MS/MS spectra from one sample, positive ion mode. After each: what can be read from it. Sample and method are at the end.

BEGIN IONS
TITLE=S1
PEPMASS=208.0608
162.055 100 C9H8NO2+ (CH2O2 lost)
190.051 26
208.059 21 precursor
163.061 11
148.040 5
144.046 5
191.052 4
116.050 3
134.060 3
END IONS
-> Likely formula C10H9NO4 ([M+H]+, ion C10H10NO4+). A better scan would help confirm this. Retention time: 87 s.

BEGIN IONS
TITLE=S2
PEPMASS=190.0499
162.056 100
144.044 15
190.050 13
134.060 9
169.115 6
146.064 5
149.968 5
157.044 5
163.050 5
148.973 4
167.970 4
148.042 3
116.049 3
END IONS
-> Ion formula C10H8NO3+; adduct and structure open. A better scan would help confirm this. Retention time: 89 s.

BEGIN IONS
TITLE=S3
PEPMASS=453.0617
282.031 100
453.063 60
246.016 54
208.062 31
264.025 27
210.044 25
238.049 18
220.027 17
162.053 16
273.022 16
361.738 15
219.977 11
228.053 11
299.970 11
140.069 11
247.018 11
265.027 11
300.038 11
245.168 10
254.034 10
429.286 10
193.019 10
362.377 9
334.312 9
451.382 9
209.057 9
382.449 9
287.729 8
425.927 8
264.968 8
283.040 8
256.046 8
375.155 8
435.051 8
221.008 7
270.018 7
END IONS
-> Formula candidates: C18H17N2O10S+, score 0.19. Retention time: 90 s.

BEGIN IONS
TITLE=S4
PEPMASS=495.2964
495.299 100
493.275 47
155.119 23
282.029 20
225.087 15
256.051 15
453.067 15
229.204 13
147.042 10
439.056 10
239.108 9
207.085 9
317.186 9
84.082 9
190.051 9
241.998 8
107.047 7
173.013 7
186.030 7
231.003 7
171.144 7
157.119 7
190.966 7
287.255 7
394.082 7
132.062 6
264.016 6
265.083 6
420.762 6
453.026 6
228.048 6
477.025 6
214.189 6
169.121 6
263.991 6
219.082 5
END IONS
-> Low-mass fragments fit 84.082 C5H10N+. Possible markers: 84.082 (lysine or pipecolate immonium). Retention time: 96 s.

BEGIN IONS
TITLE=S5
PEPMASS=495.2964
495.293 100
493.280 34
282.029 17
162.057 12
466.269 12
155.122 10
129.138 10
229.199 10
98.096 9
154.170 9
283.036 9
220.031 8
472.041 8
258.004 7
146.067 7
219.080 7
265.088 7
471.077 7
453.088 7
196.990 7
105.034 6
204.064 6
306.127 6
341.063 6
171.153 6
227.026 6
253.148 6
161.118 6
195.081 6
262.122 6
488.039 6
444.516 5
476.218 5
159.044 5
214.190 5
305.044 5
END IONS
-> Low-mass fragments fit 129.138 C7H17N2+, 98.096 C6H12N+. Retention time: 96 s.

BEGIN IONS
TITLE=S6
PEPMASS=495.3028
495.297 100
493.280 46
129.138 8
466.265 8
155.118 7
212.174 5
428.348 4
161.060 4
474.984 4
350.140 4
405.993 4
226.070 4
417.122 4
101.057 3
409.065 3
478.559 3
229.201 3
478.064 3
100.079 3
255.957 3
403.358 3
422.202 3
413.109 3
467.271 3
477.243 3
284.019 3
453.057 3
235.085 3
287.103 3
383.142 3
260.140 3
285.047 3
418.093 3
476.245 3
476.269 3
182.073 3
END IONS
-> Low-mass fragments fit 155.118 C8H15N2O+, 129.138 C7H17N2+. Retention time: 100 s.

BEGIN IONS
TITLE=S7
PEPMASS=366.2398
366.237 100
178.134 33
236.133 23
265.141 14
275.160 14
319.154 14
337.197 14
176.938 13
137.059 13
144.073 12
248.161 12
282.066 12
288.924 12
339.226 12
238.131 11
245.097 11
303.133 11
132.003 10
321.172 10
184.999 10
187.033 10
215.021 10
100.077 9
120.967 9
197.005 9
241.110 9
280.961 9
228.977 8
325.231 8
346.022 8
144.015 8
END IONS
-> Best ion formula, uncertain: C19H32N3O4+. A better scan would help confirm this. Retention time: 104 s.

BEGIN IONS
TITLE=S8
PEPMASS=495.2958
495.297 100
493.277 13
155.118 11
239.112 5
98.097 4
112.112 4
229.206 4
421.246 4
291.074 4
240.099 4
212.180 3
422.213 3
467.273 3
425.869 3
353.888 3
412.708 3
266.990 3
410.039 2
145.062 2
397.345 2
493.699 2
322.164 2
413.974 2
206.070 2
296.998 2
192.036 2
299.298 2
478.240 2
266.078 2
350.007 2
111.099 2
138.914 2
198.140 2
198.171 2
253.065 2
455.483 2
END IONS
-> Low-mass fragments fit 155.118 C8H15N2O+, 112.112 C7H14N+, 98.097 C6H12N+. Retention time: 104 s.

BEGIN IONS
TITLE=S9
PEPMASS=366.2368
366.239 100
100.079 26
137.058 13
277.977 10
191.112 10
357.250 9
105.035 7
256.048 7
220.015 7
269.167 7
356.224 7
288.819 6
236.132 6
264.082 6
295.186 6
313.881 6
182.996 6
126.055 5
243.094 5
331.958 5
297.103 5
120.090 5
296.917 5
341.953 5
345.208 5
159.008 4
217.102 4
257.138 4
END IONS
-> Ion formula C19H32N3O4+; adduct and structure open. A better scan would help confirm this. Retention time: 105 s.

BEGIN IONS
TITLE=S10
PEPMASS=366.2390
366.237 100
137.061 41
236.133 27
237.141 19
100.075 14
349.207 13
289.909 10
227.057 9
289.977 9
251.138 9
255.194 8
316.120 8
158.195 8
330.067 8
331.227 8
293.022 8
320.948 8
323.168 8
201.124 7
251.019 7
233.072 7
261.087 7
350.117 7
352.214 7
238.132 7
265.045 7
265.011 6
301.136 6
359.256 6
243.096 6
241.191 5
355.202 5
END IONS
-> Best ion formula, uncertain: C19H32N3O4+. Retention time: 105 s.

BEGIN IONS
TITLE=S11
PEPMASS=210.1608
210.160 100 precursor
95.060 21 C5H7N2+
112.087 20 C5H10N3+ (C6H10O lost)
192.150 5
149.058 3
195.135 2
99.079 2
86.104 2
123.112 2
144.005 2
116.107 1 C6H14NO+ (C5H6N2 lost)
148.038 1
163.068 1
193.136 1
115.991 1
113.965 1
137.046 1
162.055 1
111.045 1
113.092 1
126.049 1
204.973 1
181.074 1
187.012 1
97.075 1 C5H9N2+
163.148 1
173.127 1
181.006 1
164.051 1
END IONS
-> Likely formula C11H19N3O ([M+H]+, ion C11H20N3O+). A better scan would help confirm this. Retention time: 107 s.
Structure candidates for C11H19N3O [M+H]+, most likely first: histamine-C6:0, CCCCCC(=O)NCCc1ncc[nH]1, p=24%; N-[2-(1H-imidazol-2-yl)ethyl]-4-methylpentanamide, CC(C)CCC(=O)NCCc1ncc[nH]1, p=12%; N-[2-(1H-imidazol-2-yl)ethyl]-3-methylpentanamide, CCC(C)CC(=O)NCCc1ncc[nH]1, p=5%; N-[2-(1H-imidazol-5-yl)ethyl]hexanamide, CCCCCC(=O)NCCc1cnc[nH]1, p=4%; N-[2-(1H-imidazol-2-yl)ethyl]-3,3-dimethylbutanamide, CC(C)(C)CC(=O)NCCc1ncc[nH]1, p=3%; not listed, p=52%

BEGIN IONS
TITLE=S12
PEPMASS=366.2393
366.240 100 precursor
236.129 61 C13H18NO3+
137.061 22
100.076 10 C5H10NO+
114.091 5 C6H12NO+
171.149 5 C9H19N2O+
237.134 5
138.064 4
349.207 3
213.046 3
179.181 3
214.111 3
220.080 3
337.202 2
233.066 2
178.070 2
295.785 2
319.135 2
122.037 2
364.144 2
136.971 2
188.175 2
275.055 2
240.958 2
296.857 2
348.231 2
236.982 2
350.211 2
191.039 2
307.187 2
179.072 2
201.043 2
316.891 2
158.998 1
179.018 1
305.245 1
END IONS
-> Likely formula C19H31N3O4 ([M+H]+, ion C19H32N3O4+). A better scan would help confirm this. Retention time: 107 s.

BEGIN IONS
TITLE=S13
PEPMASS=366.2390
366.239 100 precursor
236.128 34 C13H18NO3+
137.061 8
237.133 6
114.093 3
100.079 2
275.158 2
179.068 2
232.006 2
276.171 2
349.205 2
250.155 2
267.175 2
358.673 2
147.116 1 C11H15+
188.174 1 C9H22N3O+
219.139 1
261.065 1
340.935 1
329.039 1
105.036 1
238.032 1
321.222 1
348.208 1
322.918 1
344.712 1
283.858 1
304.003 1
161.134 1
307.216 1
317.154 1
319.160 1
237.103 1
303.718 1
238.130 1
182.997 1
END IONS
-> Likely formula C19H31N3O4 ([M+H]+, ion C19H32N3O4+). Likely class: Phenols. A better scan would help confirm this. Retention time: 108 s.
Structure candidates for C19H31N3O4 [M+H]+, most likely first: COc1cc(CCC(=O)NCCCNCCCCNC(C)=O)ccc1O (in silico), p=18%; not listed, p=82%

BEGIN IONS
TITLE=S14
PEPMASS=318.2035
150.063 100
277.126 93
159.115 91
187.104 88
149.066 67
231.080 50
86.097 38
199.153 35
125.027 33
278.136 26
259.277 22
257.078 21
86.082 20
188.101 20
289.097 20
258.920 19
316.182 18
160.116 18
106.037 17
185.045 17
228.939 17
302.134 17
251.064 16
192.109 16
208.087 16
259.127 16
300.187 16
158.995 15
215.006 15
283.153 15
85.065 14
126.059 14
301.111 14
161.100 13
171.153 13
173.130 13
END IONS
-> Best ion formula, uncertain: C14H28N3O5+. A better scan would help confirm this. Much of the strong signal is not assigned to this ion. Retention time: 112 s.

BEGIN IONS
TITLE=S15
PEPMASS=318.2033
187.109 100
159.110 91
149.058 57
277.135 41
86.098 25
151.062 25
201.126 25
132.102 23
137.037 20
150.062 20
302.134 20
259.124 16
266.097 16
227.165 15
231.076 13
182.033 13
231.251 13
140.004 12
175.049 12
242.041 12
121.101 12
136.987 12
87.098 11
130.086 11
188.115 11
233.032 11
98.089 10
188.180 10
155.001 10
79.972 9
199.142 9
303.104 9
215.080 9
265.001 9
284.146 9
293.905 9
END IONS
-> Best ion formula, uncertain: C14H28N3O5+. A better scan would help confirm this. Retention time: 112 s.

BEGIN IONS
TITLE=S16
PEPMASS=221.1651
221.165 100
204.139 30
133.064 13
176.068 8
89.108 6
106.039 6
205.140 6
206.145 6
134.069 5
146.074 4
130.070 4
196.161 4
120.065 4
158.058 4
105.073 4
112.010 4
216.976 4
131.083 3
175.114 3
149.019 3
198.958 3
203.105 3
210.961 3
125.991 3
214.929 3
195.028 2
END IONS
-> Likely formula C13H20N2O ([M+H]+, ion C13H21N2O+). Retention time: 115 s.

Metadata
Organism: Homo sapiens
Acquired on: impact
Sample: extract: ethanol-water (9:1); time: day 24; material: feces; clinical group: healthy; method: C18 reverse phase, ESI positive, Maxis Impact HD
Project: Malawi Legume Study
Repository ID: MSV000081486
